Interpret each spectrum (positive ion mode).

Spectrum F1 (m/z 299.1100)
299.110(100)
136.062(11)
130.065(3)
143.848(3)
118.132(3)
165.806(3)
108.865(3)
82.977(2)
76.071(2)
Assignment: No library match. No confident formula. Fragments with one fitting formula: 136.062 C5H6N5+, 130.065 C9H8N+. Commonly read as 136.062 (protonated adenine), 130.065 (indole methylene), though other structures fit. Observed at 1.1 min.

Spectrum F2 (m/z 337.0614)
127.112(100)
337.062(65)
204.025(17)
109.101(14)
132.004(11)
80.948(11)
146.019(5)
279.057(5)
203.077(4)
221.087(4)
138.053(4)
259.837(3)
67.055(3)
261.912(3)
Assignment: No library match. No confident formula. Fragments with one fitting formula: 127.112 C8H15O+, 109.101 C8H13+. Observed at 1.9 min.

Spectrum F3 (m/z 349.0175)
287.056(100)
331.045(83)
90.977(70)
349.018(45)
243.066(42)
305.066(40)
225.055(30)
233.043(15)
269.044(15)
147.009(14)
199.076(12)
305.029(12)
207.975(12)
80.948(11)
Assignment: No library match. No confident formula. Losses from the precursor: CO2 to 305.029. Observed at 0.7 min.

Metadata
Source: Mus musculus
Mass spectrometer: Q Exactive
Study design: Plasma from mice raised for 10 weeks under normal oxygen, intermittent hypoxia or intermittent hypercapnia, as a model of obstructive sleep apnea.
This injection: time: 10 weeks; material: blood plasma
Title: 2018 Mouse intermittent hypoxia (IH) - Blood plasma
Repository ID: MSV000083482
